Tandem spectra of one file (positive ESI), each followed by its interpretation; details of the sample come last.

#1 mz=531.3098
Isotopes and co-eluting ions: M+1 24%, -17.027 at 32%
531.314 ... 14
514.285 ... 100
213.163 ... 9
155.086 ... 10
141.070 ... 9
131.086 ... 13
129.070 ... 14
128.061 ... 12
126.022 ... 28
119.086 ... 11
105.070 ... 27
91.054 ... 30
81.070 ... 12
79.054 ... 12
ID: Ion formula probably C26H47N2O7S+. This ion alone may not settle the call. RT 5.7 min. Collision energy 53.
Assigned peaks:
  531.314 C26H47N2O7S+ (precursor)
  514.285 C26H44NO7S+ (NH3 lost)
  155.086 C12H11+
  141.070 C11H9+
  131.086 C10H11+
  129.070 C10H9+
  126.022 C2H8NO3S+
  119.086 C9H11+
  105.070 C8H9+
  91.054 C7H7+
  81.070 C6H9+
  79.054 C6H7+

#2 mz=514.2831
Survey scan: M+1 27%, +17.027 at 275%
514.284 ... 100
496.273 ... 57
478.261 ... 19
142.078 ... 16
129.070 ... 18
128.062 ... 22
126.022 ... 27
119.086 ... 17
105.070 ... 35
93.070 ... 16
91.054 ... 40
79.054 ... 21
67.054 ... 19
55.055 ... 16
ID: [M+H]+ of C26H43NO7S; a weak lead is CC(CCC(=O)NCCS(=O)(=O)O)C1CCC2C3C(O)CC4CC(O)CCC4(C)C3CC(=O)C12C or something close to it. Likely class: Steroids and steroid derivatives. RT 5.8 min. Collision energy 53.
Assigned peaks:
  514.284 C26H44NO7S+ (precursor)
  496.273 C26H42NO6S+ (H2O lost)
  142.078 C11H10+•
  129.070 C10H9+
  128.062 C10H8+•
  126.022 C2H8NO3S+
  119.086 C9H11+
  105.070 C8H9+
  93.070 C7H9+
  91.054 C7H7+
  79.054 C6H7+
  67.054 C5H7+
  55.055 C4H7+

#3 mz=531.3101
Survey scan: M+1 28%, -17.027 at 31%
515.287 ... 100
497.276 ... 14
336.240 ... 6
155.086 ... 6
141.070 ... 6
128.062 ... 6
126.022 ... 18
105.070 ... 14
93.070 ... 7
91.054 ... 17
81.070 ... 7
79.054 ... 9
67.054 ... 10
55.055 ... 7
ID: Ion formula probably C26H47N2O7S+. This ion alone may not settle the call. RT 5.9 min. Collision energy 53.

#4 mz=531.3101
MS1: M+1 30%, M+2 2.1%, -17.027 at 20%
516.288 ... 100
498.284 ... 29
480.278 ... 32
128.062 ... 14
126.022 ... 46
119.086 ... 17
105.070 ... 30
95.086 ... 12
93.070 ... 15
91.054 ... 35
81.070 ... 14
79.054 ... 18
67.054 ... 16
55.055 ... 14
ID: Ion formula probably C26H47N2O7S+. This ion alone may not settle the call. RT 5.9 min. Collision energy 53.
Assigned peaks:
  516.288 C25H44N2O7S+•
  128.062 C10H8+•
  126.022 C2H8NO3S+
  119.086 C9H11+
  105.070 C8H9+
  95.086 C7H11+
  93.070 C7H9+
  91.054 C7H7+
  81.070 C6H9+
  79.054 C6H7+
  67.054 C5H7+
  55.055 C4H7+

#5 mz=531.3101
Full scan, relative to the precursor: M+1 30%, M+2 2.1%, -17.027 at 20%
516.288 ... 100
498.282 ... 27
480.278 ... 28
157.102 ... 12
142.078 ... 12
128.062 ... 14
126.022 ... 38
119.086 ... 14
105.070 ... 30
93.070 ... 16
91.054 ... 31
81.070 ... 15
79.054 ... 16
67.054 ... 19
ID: Ion formula probably C26H47N2O7S+. This ion alone may not settle the call. RT 5.9 min. Collision energy 53.
Assigned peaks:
  516.288 C25H44N2O7S+•
  157.102 C12H13+
  142.078 C11H10+•
  128.062 C10H8+•
  126.022 C2H8NO3S+
  119.086 C9H11+
  105.070 C8H9+
  93.070 C7H9+
  91.054 C7H7+
  81.070 C6H9+
  79.054 C6H7+
  67.054 C5H7+

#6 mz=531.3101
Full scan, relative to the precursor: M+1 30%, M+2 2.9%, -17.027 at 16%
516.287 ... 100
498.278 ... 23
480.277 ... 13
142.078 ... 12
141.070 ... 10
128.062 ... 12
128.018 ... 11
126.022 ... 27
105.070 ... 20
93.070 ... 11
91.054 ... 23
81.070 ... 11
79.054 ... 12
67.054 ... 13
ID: Ion formula probably C26H47N2O7S+. This ion alone may not settle the call. RT 6.0 min. Collision energy 53.
Assigned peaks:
  516.287 C25H44N2O7S+•
  498.278 C25H42N2O6S+•
  142.078 C11H10+•
  141.070 C11H9+
  128.062 C10H8+•
  128.018 CH6NO6+
  126.022 C2H8NO3S+
  105.070 C8H9+
  93.070 C7H9+
  91.054 C7H7+
  81.070 C6H9+
  79.054 C6H7+
  67.054 C5H7+

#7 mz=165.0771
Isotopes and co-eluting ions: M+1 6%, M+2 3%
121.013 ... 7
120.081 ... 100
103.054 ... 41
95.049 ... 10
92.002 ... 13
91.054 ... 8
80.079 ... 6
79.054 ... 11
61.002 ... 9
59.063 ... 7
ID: The ion is C7H9N4O+. This scan alone may not settle the call. Much of the strong signal is not assigned to this ion. RT 6.0 min. Collision energy 53.

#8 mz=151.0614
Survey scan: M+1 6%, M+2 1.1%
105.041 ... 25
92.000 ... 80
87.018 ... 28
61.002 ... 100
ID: The ion is C6H7N4O+. This scan alone may not settle the call. Much of the strong signal is not assigned to this ion. RT 6.0 min. Collision energy 53.

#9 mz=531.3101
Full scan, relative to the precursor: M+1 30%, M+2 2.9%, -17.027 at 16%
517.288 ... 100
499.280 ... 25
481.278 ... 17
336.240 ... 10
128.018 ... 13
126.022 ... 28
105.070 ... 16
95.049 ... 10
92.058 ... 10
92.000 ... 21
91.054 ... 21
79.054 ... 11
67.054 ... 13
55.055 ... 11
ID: Ion formula probably C26H47N2O7S+. This ion alone may not settle the call. RT 6.0 min. Collision energy 53.

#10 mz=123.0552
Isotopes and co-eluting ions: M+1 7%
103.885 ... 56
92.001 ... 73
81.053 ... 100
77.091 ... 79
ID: The ion is C6H7N2O+. This scan alone may not settle the call. Much of the strong signal is not assigned to this ion. RT 6.0 min. Collision energy 53.

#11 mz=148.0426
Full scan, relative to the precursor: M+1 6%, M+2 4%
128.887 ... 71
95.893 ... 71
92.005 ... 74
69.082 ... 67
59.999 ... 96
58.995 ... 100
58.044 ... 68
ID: Ion formula probably C5H10NO2S+. May be an in-source fragment. Much of the strong signal is not assigned to this ion. RT 6.0 min. Collision energy 53.

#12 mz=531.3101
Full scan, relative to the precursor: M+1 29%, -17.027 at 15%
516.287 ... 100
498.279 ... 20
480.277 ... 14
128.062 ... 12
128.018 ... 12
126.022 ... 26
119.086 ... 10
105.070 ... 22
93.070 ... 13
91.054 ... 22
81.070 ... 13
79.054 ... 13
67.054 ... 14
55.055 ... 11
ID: Ion formula probably C26H47N2O7S+. This ion alone may not settle the call. RT 6.0 min. Collision energy 53.
Assigned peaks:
  516.287 C25H44N2O7S+•
  128.062 C10H8+•
  126.022 C2H8NO3S+
  119.086 C9H11+
  105.070 C8H9+
  93.070 C7H9+
  91.054 C7H7+
  81.070 C6H9+
  79.054 C6H7+
  67.054 C5H7+
  55.055 C4H7+

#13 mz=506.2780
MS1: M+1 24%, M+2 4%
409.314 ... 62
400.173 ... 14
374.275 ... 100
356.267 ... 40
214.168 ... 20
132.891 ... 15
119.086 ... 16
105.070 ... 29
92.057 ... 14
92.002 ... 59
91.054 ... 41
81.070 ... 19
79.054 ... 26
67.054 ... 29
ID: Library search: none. No formula scored well. Small ions: 119.086 C9H11+, 105.070 C8H9+, 91.054 C7H7+, 81.070 C6H9+, 79.054 C6H7+, 67.054 C5H7+. Commonly read as 91.054 (benzyl or tropylium), though other structures fit. RT 6.1 min. Collision energy 53.

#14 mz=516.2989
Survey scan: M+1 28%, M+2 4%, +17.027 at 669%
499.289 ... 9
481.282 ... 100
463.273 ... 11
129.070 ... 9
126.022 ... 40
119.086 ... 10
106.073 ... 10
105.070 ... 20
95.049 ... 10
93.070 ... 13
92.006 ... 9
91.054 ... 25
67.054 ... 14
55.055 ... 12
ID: The ion is C26H46NO7S+. Likely class: Steroids and steroid derivatives. RT 6.2 min. Collision energy 53.
Assigned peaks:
  463.273 C23H43O7S+ (C3H3N lost)
  129.070 C10H9+
  126.022 C2H8NO3S+
  119.086 C9H11+
  105.070 C8H9+
  95.049 C6H7O+
  93.070 C7H9+
  91.054 C7H7+
  67.054 C5H7+
  55.055 C4H7+

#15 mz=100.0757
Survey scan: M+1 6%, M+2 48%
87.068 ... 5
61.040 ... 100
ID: Ion formula probably C5H10NO+. Much of the strong signal is not assigned to this ion. RT 6.3 min. Collision energy 53.

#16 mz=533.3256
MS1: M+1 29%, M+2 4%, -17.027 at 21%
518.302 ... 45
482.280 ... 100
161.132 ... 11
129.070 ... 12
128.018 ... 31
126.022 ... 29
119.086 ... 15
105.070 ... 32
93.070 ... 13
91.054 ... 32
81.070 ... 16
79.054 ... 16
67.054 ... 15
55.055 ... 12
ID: Ion formula probably C26H49N2O7S+. RT 6.3 min. Collision energy 53.
Assigned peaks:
  518.302 C25H46N2O7S+•
  161.132 C12H17+
  129.070 C10H9+
  126.022 C2H8NO3S+
  119.086 C9H11+
  105.070 C8H9+
  93.070 C7H9+
  91.054 C7H7+
  81.070 C6H9+
  79.054 C6H7+
  67.054 C5H7+
  55.055 C4H7+

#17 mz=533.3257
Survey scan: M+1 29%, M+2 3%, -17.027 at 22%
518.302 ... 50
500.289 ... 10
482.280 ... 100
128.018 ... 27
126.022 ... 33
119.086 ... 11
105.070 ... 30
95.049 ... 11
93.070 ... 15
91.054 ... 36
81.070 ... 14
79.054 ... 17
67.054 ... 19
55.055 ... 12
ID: Ion formula probably C26H49N2O7S+. RT 6.3 min. Collision energy 53.
Assigned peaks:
  518.302 C25H46N2O7S+•
  126.022 C2H8NO3S+
  119.086 C9H11+
  105.070 C8H9+
  95.049 C6H7O+
  93.070 C7H9+
  91.054 C7H7+
  81.070 C6H9+
  79.054 C6H7+
  67.054 C5H7+
  55.055 C4H7+

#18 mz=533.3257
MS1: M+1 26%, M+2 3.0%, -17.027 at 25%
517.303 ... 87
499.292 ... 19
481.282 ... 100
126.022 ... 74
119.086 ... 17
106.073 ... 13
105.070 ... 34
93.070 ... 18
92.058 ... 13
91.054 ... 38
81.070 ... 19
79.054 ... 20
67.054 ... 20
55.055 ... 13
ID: Ion formula probably C26H49N2O7S+. RT 6.4 min. Collision energy 53.
Assigned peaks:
  126.022 C2H8NO3S+
  119.086 C9H11+
  105.070 C8H9+
  93.070 C7H9+
  91.054 C7H7+
  81.070 C6H9+
  79.054 C6H7+
  67.054 C5H7+
  55.055 C4H7+

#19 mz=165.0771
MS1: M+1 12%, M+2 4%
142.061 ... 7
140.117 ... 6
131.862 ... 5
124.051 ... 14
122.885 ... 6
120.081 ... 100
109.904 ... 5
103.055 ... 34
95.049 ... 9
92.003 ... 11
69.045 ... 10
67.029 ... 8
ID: Ion formula probably C7H9N4O+. This scan alone may not settle the call. Much of the strong signal is not assigned to this ion. RT 6.4 min. Collision energy 53.

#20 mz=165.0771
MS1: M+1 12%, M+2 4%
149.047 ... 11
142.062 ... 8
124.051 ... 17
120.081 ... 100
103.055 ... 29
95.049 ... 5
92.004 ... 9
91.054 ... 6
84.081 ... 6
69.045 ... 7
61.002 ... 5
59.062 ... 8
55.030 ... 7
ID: Ion formula probably C7H9N4O+. Much of the strong signal is not assigned to this ion. RT 6.4 min. Collision energy 53.

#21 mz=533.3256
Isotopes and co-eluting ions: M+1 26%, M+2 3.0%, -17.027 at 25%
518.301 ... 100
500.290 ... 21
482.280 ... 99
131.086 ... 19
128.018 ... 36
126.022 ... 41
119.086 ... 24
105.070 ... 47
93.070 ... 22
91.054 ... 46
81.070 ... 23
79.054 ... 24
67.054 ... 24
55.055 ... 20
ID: [M+NH4]+ of C26H45NO7S; a weak lead is Taurocholic acid, CC(CCC(=O)NCCS(=O)(=O)O)C1CCC2C3C(O)CC4CC(O)CCC4(C)C3CC(O)C12C or something close to it. RT 6.4 min. Collision energy 53.
Assigned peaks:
  518.301 C25H46N2O7S+•
  131.086 C10H11+
  128.018 CH6NO6+
  126.022 C2H8NO3S+
  119.086 C9H11+
  105.070 C8H9+
  93.070 C7H9+
  91.054 C7H7+
  81.070 C6H9+
  79.054 C6H7+
  67.054 C5H7+
  55.055 C4H7+

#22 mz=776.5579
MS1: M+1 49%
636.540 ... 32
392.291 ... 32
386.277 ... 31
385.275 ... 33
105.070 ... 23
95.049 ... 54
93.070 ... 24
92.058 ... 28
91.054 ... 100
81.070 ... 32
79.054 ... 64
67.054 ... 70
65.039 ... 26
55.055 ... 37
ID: Ion formula probably C45H79NO7P+. RT 6.4 min. Collision energy 53.
Assigned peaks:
  385.275 C25H37O3+
  105.070 C8H9+
  95.049 C6H7O+
  93.070 C7H9+
  91.054 C7H7+
  81.070 C6H9+
  79.054 C6H7+
  67.054 C5H7+
  65.039 C5H5+
  55.055 C4H7+

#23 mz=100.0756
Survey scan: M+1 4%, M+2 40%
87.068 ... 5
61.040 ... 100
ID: Ion formula probably C5H10NO+. Much of the strong signal is not assigned to this ion. RT 6.5 min. Collision energy 53.

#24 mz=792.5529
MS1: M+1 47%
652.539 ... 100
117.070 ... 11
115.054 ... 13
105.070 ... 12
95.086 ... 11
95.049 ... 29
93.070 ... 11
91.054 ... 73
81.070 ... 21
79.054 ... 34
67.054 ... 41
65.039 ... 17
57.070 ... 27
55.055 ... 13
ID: Ion formula probably C45H79NO8P+. RT 6.6 min. Collision energy 53.
Assigned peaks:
  117.070 C9H9+
  115.054 C9H7+
  105.070 C8H9+
  95.086 C7H11+
  95.049 C6H7O+
  93.070 C7H9+
  91.054 C7H7+
  81.070 C6H9+
  79.054 C6H7+
  67.054 C5H7+
  65.039 C5H5+
  57.070 C4H9+
  55.055 C4H7+

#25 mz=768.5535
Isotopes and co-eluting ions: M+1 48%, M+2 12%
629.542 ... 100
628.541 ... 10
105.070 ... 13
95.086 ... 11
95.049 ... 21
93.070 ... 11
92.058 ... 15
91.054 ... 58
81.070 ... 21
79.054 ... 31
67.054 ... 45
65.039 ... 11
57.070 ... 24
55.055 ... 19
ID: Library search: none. No formula scored well. Small ions: 105.070 C8H9+, 95.086 C7H11+, 95.049 C6H7O+, 93.070 C7H9+, 91.054 C7H7+, 81.070 C6H9+, 79.054 C6H7+, 67.054 C5H7+, 65.039 C5H5+, 57.070 C4H9+, 55.055 C4H7+. Commonly read as 91.054 (benzyl or tropylium), though other structures fit. RT 6.7 min. Collision energy 53.

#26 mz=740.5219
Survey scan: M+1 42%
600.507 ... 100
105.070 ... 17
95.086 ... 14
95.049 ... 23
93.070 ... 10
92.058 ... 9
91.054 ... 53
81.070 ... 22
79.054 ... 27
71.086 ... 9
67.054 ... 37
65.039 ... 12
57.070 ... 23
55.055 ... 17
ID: The ion is C41H75NO8P+. Likely class: Glycerophospholipids. RT 6.7 min. Collision energy 53.
Assigned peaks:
  105.070 C8H9+
  95.086 C7H11+
  95.049 C6H7O+
  93.070 C7H9+
  91.054 C7H7+
  81.070 C6H9+
  79.054 C6H7+
  71.086 C5H11+
  67.054 C5H7+
  65.039 C5H5+
  57.070 C4H9+
  55.055 C4H7+

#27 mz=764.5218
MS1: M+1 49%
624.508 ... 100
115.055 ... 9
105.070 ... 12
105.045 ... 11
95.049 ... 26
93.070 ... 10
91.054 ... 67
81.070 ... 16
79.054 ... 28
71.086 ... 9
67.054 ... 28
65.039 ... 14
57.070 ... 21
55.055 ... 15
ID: Ion formula probably C43H75NO8P+. RT 6.7 min. Collision energy 53.
Assigned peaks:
  115.055 C9H7+
  105.070 C8H9+
  95.049 C6H7O+
  93.070 C7H9+
  91.054 C7H7+
  81.070 C6H9+
  79.054 C6H7+
  71.086 C5H11+
  67.054 C5H7+
  65.039 C5H5+
  57.070 C4H9+
  55.055 C4H7+

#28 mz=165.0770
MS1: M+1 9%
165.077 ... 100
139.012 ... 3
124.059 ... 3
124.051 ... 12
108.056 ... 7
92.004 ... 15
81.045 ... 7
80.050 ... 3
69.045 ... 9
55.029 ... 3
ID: The ion is C7H9N4O+. RT 6.7 min. Collision energy 53.
Assigned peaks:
  165.077 C7H9N4O+ (precursor)
  124.051 C5H6N3O+ (C2H3N lost)
  108.056 C5H6N3+ (C2H3NO lost)
  81.045 C4H5N2+ (C3H4N2O lost)
  80.050 C5H6N+ (C2H3N3O lost)
  69.045 C3H5N2+ (C4H4N2O lost)
  55.029 C2H3N2+

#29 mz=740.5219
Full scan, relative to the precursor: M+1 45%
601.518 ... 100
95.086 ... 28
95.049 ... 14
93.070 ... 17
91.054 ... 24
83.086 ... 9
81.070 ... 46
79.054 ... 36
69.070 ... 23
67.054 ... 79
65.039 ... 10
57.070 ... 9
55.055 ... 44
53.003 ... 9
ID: Ion formula probably C41H75NO8P+. RT 6.7 min. Collision energy 53.
Assigned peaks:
  601.518 C39H69O4+
  95.086 C7H11+
  95.049 C6H7O+
  93.070 C7H9+
  91.054 C7H7+
  83.086 C6H11+
  81.070 C6H9+
  79.054 C6H7+
  69.070 C5H9+
  67.054 C5H7+
  65.039 C5H5+
  57.070 C4H9+
  55.055 C4H7+
  53.003 C3HO+

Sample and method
Sample origin: Mus musculus
MS platform: Thermo Q Exactive Orbitrap
Material: duodenum intestinal content
Time: 4 h after injection
Treatment: vehicle (saline)
This injection: chromatography: HILIC; Merck SeQuant ZIC-HILIC (150 x 2.1 mm, 5 µm); sample source: Intestinal content; treatment group: Vehicle
Dataset: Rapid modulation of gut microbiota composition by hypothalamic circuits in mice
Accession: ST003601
